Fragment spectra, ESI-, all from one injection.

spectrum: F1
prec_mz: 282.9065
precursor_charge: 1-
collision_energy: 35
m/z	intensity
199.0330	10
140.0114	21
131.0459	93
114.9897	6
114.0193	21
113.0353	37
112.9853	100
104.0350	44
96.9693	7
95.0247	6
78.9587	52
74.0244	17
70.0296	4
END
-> Unassigned. tR 0.6 min.

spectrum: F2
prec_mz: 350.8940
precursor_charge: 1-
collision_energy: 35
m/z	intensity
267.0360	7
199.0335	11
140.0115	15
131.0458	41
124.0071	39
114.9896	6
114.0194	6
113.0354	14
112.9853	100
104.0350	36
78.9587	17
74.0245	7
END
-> Not annotated. tR 0.6 min.

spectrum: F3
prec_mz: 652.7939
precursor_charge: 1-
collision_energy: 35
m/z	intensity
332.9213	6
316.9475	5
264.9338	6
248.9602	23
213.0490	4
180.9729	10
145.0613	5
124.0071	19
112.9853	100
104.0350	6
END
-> Reads as inorganic or metal-containing ion. Confidence 0.80. tR 0.6 min.

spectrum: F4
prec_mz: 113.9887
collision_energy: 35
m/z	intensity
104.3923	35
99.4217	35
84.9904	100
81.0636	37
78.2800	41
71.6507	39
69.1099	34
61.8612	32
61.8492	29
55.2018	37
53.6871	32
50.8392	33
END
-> Best ion formula, uncertain: C2F3O2-. What was isolated is the M+1 isotope of that ion. tR 0.6 min.

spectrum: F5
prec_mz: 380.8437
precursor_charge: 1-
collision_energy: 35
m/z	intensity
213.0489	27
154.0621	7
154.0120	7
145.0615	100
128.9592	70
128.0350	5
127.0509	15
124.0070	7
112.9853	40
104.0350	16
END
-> Unassigned. tR 0.6 min.

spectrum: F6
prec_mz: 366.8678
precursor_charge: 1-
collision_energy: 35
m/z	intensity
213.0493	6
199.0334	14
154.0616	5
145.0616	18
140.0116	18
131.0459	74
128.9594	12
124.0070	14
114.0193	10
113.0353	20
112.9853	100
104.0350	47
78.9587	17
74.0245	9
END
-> Unknown. tR 0.6 min.

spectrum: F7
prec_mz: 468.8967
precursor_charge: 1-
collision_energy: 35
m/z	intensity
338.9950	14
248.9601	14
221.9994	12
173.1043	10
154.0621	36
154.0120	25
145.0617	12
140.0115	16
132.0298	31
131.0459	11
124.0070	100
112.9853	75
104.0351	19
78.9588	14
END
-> Likely salt cluster ion: C7H7O14Na5K-. Confidence 0.60. tR 0.6 min.

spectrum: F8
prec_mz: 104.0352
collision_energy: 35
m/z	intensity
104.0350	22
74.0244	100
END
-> [M-H]- of C3H7NO3: SERINE, NC(CO)C(=O)O. Likely class: Carboxylic acids and derivatives. Confidence 0.91. tR 0.7 min.
Fragment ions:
  74.0244 = C2H4NO2- glycinate
  104.0350 = precursor
Ranked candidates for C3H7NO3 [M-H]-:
  SERINE, NC(CO)C(=O)O 91%
  something else 9%

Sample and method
Organism or sample type: Homo sapiens
Mass spectrometer: Thermo Fusion Tribrid Orbitrap
Clinical group: ulcerative colitis
Treatment: before FMT-AID
Material: colon biopsy
Run details: sample source: Biopsy; chromatography: Reversed phase; ACQUITY UPLC CSH C18 (100 x 1 mm, 1.7 um); factor: Pre-FMT
Project: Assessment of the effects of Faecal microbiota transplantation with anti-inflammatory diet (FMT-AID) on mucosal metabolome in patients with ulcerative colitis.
